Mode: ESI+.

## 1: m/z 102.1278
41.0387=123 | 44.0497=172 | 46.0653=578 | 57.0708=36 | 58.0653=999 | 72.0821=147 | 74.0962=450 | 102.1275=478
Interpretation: [M+H]+ of C6H15N, probably Triethylamine, CCN(CC)CC. Estimated probability 0.80.
Annotated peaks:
  m/z 41.0387 C3H5+
  m/z 44.0497 C2H6N+
  m/z 46.0653 C2H8N+
  m/z 58.0653 C3H8N+
  m/z 74.0962 C4H12N+
  m/z 102.1275 C6H16N+ precursor
Ranked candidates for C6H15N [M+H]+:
  Triethylamine, CCN(CC)CC 0.80
  not listed 0.20

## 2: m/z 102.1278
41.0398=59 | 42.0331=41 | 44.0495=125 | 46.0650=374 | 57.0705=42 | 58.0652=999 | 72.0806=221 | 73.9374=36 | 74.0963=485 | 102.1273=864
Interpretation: [M+H]+ of C6H15N, probably Triethylamine, CCN(CC)CC. Class: Organonitrogen compounds. Estimated probability 0.80.
Annotated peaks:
  m/z 44.0495 C2H6N+
  m/z 46.0650 C2H8N+
  m/z 57.0705 C4H9+
  m/z 58.0652 C3H8N+
  m/z 72.0806 C4H10N+
  m/z 74.0963 C4H12N+
  m/z 102.1273 C6H16N+ precursor
Ranked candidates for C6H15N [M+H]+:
  Triethylamine, CCN(CC)CC 0.80
  not listed 0.20

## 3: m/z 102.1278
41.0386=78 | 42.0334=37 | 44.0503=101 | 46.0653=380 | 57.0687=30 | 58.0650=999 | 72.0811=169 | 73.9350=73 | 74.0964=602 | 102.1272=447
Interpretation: [M+H]+ of C6H15N, probably Triethylamine, CCN(CC)CC. Estimated probability 0.80.
Annotated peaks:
  m/z 41.0386 C3H5+
  m/z 44.0503 C2H6N+
  m/z 46.0653 C2H8N+
  m/z 58.0650 C3H8N+
  m/z 72.0811 C4H10N+
  m/z 74.0964 C4H12N+
  m/z 102.1272 C6H16N+ precursor
Ranked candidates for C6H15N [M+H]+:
  Triethylamine, CCN(CC)CC 0.80
  not listed 0.20

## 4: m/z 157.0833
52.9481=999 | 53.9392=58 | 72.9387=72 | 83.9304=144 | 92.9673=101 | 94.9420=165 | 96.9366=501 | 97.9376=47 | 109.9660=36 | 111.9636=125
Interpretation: Reads as inorganic or metal-containing ion. Estimated probability 0.80.

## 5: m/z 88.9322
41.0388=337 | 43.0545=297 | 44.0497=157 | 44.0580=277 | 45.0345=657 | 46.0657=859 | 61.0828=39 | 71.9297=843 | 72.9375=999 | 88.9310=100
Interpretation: Reads as iron adduct ion (FeHO2+). Estimated probability 0.97.

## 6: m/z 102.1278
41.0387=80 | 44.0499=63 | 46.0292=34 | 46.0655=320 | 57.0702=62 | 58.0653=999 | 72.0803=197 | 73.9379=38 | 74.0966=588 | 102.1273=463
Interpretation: [M+H]+ of C6H15N, probably Triethylamine, CCN(CC)CC. Class: Organonitrogen compounds. Estimated probability 0.80.
Annotated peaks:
  m/z 41.0387 C3H5+
  m/z 44.0499 C2H6N+
  m/z 46.0655 C2H8N+
  m/z 57.0702 C4H9+
  m/z 58.0653 C3H8N+
  m/z 72.0803 C4H10N+
  m/z 74.0966 C4H12N+
  m/z 102.1273 C6H16N+ precursor
Ranked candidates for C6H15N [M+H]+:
  Triethylamine, CCN(CC)CC 0.80
  not listed 0.20

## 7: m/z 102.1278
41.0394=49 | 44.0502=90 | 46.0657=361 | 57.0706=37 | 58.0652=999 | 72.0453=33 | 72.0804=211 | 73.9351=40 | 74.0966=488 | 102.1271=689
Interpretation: [M+H]+ of C6H15N, probably Triethylamine, CCN(CC)CC. Class: Organonitrogen compounds. Estimated probability 0.80.
Annotated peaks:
  m/z 41.0394 C3H5+
  m/z 44.0502 C2H6N+
  m/z 46.0657 C2H8N+
  m/z 58.0652 C3H8N+
  m/z 72.0804 C4H10N+
  m/z 74.0966 C4H12N+
  m/z 102.1271 C6H16N+ precursor
Ranked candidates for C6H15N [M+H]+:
  Triethylamine, CCN(CC)CC 0.80
  not listed 0.20

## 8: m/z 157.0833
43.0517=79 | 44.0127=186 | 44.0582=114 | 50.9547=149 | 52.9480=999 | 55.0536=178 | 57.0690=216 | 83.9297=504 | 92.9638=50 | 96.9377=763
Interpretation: Reads as inorganic or metal-containing ion. Estimated probability 0.80.

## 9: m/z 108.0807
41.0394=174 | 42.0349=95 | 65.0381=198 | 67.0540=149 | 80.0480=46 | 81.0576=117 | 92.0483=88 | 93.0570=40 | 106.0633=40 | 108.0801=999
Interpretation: Best ion formula, uncertain: C7H10N+. This spectrum alone may not be enough to confirm it. Estimated probability 0.84.
Annotated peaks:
  m/z 41.0394 C3H5+
  m/z 65.0381 C5H5+
  m/z 67.0540 C5H7+
  m/z 92.0483 C6H6N+
  m/z 93.0570 C6H7N+•
  m/z 108.0801 C7H10N+ precursor

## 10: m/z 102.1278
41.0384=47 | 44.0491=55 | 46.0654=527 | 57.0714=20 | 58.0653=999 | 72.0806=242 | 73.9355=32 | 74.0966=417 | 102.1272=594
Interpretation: [M+H]+ of C6H15N, probably Triethylamine, CCN(CC)CC. Class: Organonitrogen compounds. Estimated probability 0.80.
Annotated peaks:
  m/z 41.0384 C3H5+
  m/z 44.0491 C2H6N+
  m/z 46.0654 C2H8N+
  m/z 58.0653 C3H8N+
  m/z 72.0806 C4H10N+
  m/z 74.0966 C4H12N+
  m/z 102.1272 C6H16N+ precursor
Ranked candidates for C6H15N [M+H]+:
  Triethylamine, CCN(CC)CC 0.80
  not listed 0.20

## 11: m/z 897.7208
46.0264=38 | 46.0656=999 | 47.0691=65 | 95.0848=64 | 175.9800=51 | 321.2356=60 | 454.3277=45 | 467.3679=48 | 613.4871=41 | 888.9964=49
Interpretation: Low-mass fragments fit 95.0848 C7H11+, 46.0656 C2H8N+.

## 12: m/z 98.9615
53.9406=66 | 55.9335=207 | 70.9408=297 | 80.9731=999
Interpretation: Reads as inorganic or metal-containing ion. Estimated probability 0.80.

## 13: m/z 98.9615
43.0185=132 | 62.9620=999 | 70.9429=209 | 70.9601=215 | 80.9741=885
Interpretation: Reads as inorganic or metal-containing ion. Estimated probability 0.80.

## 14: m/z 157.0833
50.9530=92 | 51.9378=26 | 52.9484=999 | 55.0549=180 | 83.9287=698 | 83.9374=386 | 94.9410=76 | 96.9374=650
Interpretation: Reads as inorganic or metal-containing ion. Estimated probability 0.80.

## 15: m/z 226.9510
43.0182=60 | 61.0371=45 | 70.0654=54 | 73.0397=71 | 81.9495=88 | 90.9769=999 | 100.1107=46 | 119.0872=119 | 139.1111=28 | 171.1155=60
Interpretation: Low-mass fragments fit 43.0182 C2H3O+.

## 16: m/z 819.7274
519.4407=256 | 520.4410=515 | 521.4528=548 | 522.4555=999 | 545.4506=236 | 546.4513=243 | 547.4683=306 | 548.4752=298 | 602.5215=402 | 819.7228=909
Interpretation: Unassigned.

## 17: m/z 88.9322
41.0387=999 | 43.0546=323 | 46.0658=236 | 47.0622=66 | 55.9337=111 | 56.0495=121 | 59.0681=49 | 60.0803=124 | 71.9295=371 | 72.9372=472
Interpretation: Reads as iron adduct ion (FeHO2+). Estimated probability 0.97.

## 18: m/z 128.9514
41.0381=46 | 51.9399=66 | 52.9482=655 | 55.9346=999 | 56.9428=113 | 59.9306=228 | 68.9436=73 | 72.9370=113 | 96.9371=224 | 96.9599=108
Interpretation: Reads as inorganic or metal-containing ion. Estimated probability 0.80.

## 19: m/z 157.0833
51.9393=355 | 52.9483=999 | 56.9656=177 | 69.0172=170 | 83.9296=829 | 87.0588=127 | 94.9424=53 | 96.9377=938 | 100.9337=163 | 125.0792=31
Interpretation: Reads as inorganic or metal-containing ion. Estimated probability 0.80.

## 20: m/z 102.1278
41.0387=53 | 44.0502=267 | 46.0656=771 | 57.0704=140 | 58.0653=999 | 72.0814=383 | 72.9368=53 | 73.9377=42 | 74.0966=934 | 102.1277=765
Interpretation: [M+H]+ of C6H15N, probably Triethylamine, CCN(CC)CC. Class: Organonitrogen compounds. Estimated probability 0.80.
Annotated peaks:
  m/z 41.0387 C3H5+
  m/z 44.0502 C2H6N+
  m/z 46.0656 C2H8N+
  m/z 57.0704 C4H9+
  m/z 58.0653 C3H8N+
  m/z 72.0814 C4H10N+
  m/z 74.0966 C4H12N+
  m/z 102.1277 C6H16N+ precursor
Ranked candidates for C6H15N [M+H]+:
  Triethylamine, CCN(CC)CC 0.80
  not listed 0.20

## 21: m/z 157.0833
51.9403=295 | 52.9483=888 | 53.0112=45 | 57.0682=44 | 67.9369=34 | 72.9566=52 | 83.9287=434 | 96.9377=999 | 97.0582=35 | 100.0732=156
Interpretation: Reads as inorganic or metal-containing ion. Estimated probability 0.80.

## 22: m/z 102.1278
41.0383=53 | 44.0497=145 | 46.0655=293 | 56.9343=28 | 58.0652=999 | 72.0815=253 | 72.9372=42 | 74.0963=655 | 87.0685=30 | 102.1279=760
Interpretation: [M+H]+ of C6H15N, probably Triethylamine, CCN(CC)CC. Estimated probability 0.80.
Annotated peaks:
  m/z 41.0383 C3H5+
  m/z 44.0497 C2H6N+
  m/z 46.0655 C2H8N+
  m/z 58.0652 C3H8N+
  m/z 72.0815 C4H10N+
  m/z 74.0963 C4H12N+
  m/z 102.1279 C6H16N+ precursor
Ranked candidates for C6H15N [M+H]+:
  Triethylamine, CCN(CC)CC 0.80
  not listed 0.20

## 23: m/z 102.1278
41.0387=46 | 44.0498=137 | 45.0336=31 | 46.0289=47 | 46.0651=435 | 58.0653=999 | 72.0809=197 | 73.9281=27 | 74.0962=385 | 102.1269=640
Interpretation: [M+H]+ of C6H15N, probably Triethylamine, CCN(CC)CC. Class: Organonitrogen compounds. Estimated probability 0.80.
Annotated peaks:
  m/z 41.0387 C3H5+
  m/z 44.0498 C2H6N+
  m/z 46.0651 C2H8N+
  m/z 58.0653 C3H8N+
  m/z 72.0809 C4H10N+
  m/z 74.0962 C4H12N+
  m/z 102.1269 C6H16N+ precursor
Ranked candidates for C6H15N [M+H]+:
  Triethylamine, CCN(CC)CC 0.80
  not listed 0.20

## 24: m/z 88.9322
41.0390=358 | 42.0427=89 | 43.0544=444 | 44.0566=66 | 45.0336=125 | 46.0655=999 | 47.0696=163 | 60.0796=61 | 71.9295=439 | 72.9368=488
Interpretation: Reads as iron adduct ion (FeHO2+). Estimated probability 0.97.

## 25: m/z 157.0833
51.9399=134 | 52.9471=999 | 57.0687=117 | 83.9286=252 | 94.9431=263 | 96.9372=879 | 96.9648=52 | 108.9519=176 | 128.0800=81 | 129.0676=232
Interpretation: Reads as inorganic or metal-containing ion. Estimated probability 0.80.

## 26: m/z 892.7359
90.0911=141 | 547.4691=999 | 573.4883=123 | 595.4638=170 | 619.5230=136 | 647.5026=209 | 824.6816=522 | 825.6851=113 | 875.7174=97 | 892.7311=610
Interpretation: Low-mass fragments fit 90.0911 C4H12NO+.

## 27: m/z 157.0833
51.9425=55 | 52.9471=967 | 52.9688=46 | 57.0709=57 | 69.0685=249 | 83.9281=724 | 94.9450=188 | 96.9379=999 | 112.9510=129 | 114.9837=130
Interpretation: Reads as inorganic or metal-containing ion. Estimated probability 0.80.

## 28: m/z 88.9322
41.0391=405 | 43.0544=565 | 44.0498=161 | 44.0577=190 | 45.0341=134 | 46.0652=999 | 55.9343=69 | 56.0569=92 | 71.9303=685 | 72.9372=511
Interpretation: Reads as iron adduct ion (FeHO2+). Estimated probability 0.97.

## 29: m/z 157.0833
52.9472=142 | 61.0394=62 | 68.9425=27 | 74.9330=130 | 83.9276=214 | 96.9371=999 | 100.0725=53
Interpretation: Reads as inorganic or metal-containing ion. Estimated probability 0.80.

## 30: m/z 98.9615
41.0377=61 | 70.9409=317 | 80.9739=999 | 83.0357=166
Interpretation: Reads as inorganic or metal-containing ion. Estimated probability 0.80.

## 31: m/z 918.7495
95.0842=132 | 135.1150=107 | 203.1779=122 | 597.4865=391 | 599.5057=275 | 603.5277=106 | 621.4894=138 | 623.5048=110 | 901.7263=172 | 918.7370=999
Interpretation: Best ion formula, uncertain: C59H100NO6+. This spectrum alone may not be enough to confirm it. Estimated probability 0.53.
Annotated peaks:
  m/z 203.1779 C15H23+
  m/z 597.4865 C39H65O4+
  m/z 599.5057 C42H65NO+•
  m/z 901.7263 C59H97O6+

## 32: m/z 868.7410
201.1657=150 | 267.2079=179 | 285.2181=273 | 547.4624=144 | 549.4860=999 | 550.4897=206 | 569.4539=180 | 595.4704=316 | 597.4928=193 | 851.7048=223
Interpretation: C55H98NO6+; most likely C55H94O6 as [M+NH4]+. No structure assigned. Class: Glycerolipids. Estimated probability 0.98.
Annotated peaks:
  m/z 549.4860 C35H65O4+
  m/z 569.4539 C37H61O4+
  m/z 595.4704 C39H63O4+

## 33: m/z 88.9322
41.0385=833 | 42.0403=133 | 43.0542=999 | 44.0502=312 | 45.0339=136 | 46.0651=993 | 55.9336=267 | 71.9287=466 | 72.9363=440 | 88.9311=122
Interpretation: Reads as iron adduct ion (FeHO2+). Estimated probability 0.97.

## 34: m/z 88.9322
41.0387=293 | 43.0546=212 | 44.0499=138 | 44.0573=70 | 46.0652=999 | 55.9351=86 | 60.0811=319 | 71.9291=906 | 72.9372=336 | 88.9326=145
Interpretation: Reads as iron adduct ion (FeHO2+). Estimated probability 0.97.

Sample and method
Species: Homo sapiens
Mass spectrometer: 6545 Q-TOF LC/MS
Dataset: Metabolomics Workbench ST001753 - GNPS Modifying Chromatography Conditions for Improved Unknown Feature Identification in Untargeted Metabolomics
